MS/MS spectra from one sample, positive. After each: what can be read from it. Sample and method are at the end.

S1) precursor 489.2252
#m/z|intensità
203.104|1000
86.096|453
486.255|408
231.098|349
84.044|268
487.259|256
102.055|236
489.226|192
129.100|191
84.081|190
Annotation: By mass alone: 102.055 C4H8NO2+, 86.096 C5H12N+, 84.081 C5H10N+, 84.044 C4H6NO+. Commonly read as 86.096 (leucine or isoleucine immonium), 84.081 (lysine or pipecolate immonium), 84.044 (glutamate or glutamine fragment), though other structures fit. Formula: undetermined. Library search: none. Retention time: 0.8 min.

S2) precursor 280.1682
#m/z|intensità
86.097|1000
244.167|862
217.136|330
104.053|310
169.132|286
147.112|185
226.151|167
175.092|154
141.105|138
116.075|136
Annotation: By mass alone: 147.112 C6H15N2O2+, 86.097 C5H12N+. Commonly read as 86.097 (leucine or isoleucine immonium), though other structures fit. Formula: undetermined. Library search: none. Retention time: 1.2 min.

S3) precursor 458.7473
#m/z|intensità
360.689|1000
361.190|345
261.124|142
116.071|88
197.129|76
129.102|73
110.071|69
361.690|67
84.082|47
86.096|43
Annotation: By mass alone: 116.071 C5H10NO2+, 110.071 C5H8N3+. Formula: undetermined. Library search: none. Retention time: 1.7 min.

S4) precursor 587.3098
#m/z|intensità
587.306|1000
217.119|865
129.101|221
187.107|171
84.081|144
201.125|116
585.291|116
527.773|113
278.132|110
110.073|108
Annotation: By mass alone: 84.081 C5H10N+. Commonly read as 84.081 (lysine or pipecolate immonium), though other structures fit. Formula: undetermined. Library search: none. Retention time: 1.7 min.

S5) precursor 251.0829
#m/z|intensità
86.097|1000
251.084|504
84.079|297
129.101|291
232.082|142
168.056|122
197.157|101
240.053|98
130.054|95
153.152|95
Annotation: [M+Na]+ of C10H16N2O2S; a weak lead is cyclo(methionylpropyl), CSCCC1NC(=O)C2CCCN2C1=O or something close to it. Another ion of the same compound would help confirm this. Estimated probability 0.55. Retention time: 2.1 min.
Annotated peaks: m/z 86.097 C5H12N+ (C5H4NNaO2S lost) | m/z 251.084 precursor

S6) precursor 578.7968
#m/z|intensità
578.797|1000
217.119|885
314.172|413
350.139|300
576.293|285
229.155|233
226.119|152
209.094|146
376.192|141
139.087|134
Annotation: Formula: undetermined. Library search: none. Retention time: 2.3 min.

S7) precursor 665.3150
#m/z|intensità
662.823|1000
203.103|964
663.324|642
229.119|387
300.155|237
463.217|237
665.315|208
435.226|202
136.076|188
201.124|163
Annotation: Ion C30H45N6O11+, likely [M+H]+ of C30H44N6O11; structure open. Estimated probability 0.92. Retention time: 2.3 min.
Annotated peaks: m/z 136.076 C8H10NO+ | m/z 201.124 C9H17N2O3+ | m/z 300.155 C13H22N3O5+ | m/z 665.315 precursor

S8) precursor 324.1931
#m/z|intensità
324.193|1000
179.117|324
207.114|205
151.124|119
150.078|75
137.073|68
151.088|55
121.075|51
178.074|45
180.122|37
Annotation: Ion C16H26N3O4+, likely [M+H]+ of C16H25N3O4; structure open. A better scan would help confirm this. Estimated probability 0.83. Retention time: 3.0 min.
Annotated peaks: m/z 121.075 C7H9N2+ | m/z 150.078 C8H10N2O+• | m/z 151.088 C8H11N2O+ (C8H15NO3 lost) | m/z 178.074 C9H10N2O2+• | m/z 179.117 C10H15N2O+ (C6H11NO3 lost) | m/z 207.114 C11H15N2O2+ (C5H11NO2 lost) | m/z 324.193 precursor

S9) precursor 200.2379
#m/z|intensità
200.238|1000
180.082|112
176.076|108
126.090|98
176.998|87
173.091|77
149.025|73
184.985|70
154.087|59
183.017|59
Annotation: Best ion formula, uncertain: C13H30N+. Retention time: 3.7 min.

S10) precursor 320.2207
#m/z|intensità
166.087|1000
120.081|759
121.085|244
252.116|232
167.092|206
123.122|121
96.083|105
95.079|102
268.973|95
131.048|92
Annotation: Ion C19H30NO3+, likely [M+H]+ of C19H29NO3; structure open. Class: Carboxylic acids and derivatives. A better scan would help confirm this. Estimated probability 0.85. Retention time: 4.6 min.
Annotated peaks: m/z 120.081 C8H10N+ | m/z 166.087 C9H12NO2+ (C10H18O lost)
Chance of each structure for C19H29NO3 [M+H]+: Phe-C10:0, CCCCCCCCCC(=O)NC(Cc1ccccc1)C(=O)O 29% | not listed 71%

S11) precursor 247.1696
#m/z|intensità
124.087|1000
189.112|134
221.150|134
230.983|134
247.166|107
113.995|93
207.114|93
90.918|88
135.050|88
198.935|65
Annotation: Best ion formula, uncertain: C16H23O2+. A better scan would help confirm this. Retention time: 6.5 min.

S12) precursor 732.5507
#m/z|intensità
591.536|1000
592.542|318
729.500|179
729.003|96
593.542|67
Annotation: The ion is C40H79NO8P+. A better scan would help confirm this. Estimated probability 0.97. Retention time: 8.0 min.
Annotated peaks: m/z 591.536 C38H71O4+ (C2H8NO4P lost)

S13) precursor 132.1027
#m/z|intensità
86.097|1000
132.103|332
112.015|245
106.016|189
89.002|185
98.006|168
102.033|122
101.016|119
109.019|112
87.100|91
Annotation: Ion C6H14NO2+, likely [M+H]+ of C6H13NO2; structure open. Retention time: 9.9 min.

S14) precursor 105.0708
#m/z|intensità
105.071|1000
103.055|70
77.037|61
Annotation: The ion is C8H9+. A better scan would help confirm this. Retention time: 11.3 min.

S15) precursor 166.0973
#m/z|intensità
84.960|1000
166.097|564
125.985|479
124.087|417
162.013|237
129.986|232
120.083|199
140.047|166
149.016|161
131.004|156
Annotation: Best ion formula, uncertain: C8H12N3O+. A better scan would help confirm this. Some main peaks are unassigned, so the spectrum may be mixed. Retention time: 12.9 min.

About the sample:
Sample origin: Escherichia coli
Acquired on: maXis 4G
Preparation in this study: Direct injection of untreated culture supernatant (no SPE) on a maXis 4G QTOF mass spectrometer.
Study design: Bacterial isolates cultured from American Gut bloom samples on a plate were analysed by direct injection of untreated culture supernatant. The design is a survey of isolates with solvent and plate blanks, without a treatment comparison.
Material: culture supernatant
Extract: untreated, no SPE
Method: direct injection, maXis 4G
Setting: American Gut bloom isolates
Dataset: AMG Bloom Attack untreated supernatant
